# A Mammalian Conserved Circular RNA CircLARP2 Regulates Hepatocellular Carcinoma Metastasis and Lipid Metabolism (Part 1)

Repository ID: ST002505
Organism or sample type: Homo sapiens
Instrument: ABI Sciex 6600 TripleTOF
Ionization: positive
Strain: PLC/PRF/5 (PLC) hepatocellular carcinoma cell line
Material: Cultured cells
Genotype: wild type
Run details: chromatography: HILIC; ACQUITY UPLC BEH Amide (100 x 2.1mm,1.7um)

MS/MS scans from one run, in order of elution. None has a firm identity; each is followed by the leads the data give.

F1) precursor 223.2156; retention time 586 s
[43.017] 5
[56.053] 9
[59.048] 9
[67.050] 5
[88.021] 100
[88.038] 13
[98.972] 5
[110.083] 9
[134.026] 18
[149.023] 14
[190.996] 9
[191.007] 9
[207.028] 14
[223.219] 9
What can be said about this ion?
Not annotated. The spectrum may be mixed.

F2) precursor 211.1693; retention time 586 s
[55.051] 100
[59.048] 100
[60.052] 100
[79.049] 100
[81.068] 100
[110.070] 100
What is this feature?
The ion is C13H23O2+. This ion alone may not settle the call. Some main peaks are unassigned, so the spectrum may be mixed. The spectrum may be mixed.

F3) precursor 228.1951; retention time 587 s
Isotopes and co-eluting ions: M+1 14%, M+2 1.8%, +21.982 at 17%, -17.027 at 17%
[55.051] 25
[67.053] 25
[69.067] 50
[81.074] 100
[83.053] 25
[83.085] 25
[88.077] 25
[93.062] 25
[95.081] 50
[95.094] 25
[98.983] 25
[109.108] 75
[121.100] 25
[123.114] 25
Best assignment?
Ion formula probably C13H26NO2+. Some main peaks are unassigned, so the spectrum may be mixed.

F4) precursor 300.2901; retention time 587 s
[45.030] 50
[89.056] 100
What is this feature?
Ion formula probably C18H38NO2+. Some main peaks are unassigned, so the spectrum may be mixed.

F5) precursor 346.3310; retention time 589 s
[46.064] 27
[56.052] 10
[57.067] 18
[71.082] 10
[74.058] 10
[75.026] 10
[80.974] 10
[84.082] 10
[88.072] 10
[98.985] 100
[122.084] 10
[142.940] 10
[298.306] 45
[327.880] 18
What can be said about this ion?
Fragments with one fitting formula: 84.082 C5H10N+, 46.064 C2H8N+.

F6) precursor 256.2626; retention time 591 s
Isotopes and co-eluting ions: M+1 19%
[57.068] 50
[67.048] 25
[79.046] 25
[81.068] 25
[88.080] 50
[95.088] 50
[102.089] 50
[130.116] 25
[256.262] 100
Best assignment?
The ion is C16H34NO+. Some main peaks are unassigned, so the spectrum may be mixed.

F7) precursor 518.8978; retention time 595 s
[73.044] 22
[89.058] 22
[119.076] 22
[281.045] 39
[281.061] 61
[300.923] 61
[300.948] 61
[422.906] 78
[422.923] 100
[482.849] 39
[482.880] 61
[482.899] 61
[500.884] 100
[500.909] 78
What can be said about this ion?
Likely inorganic or metal-containing ion.

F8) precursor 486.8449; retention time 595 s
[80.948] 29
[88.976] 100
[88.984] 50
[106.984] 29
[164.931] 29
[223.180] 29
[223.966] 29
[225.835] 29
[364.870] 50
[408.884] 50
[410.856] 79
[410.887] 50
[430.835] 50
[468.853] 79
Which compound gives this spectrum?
Likely inorganic or metal-containing ion. The spectrum may be mixed.

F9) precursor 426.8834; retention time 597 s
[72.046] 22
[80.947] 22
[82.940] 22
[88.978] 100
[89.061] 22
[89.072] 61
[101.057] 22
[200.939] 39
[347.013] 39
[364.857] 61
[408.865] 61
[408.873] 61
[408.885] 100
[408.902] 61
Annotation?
Likely inorganic or metal-containing ion. The spectrum may be mixed.

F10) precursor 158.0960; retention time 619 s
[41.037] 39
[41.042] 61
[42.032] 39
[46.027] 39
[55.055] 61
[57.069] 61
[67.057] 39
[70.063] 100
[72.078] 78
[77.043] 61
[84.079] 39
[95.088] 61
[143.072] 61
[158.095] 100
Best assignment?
Fragments with one fitting formula: 55.055 C4H7+. The spectrum may be mixed.

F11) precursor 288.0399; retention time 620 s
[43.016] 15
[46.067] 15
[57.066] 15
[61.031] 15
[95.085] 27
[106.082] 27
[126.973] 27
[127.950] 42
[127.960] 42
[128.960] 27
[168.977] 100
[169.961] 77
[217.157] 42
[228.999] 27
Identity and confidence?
Fragments with one fitting formula: 43.016 C2H3O+. The spectrum may be mixed.
